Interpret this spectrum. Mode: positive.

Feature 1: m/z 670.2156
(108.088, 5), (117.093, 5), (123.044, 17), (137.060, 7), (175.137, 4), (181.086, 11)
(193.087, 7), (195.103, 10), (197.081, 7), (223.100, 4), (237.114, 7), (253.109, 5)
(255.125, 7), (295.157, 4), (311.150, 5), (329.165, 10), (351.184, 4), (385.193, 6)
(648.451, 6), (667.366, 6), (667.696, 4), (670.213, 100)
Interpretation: Ranked ion formulas (unconfirmed): C33H36NO14+, score 0.09. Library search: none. Eluted at 624 s.

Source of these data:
Source: Mus musculus
Instrument: maXis
Preparation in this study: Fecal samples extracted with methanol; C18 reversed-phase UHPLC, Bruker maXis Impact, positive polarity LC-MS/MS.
Run details: method: C18 RP-UHPLC, positive mode, maXis Impact; extract: methanol; material: feces
Study: SEED Mouse Fecal
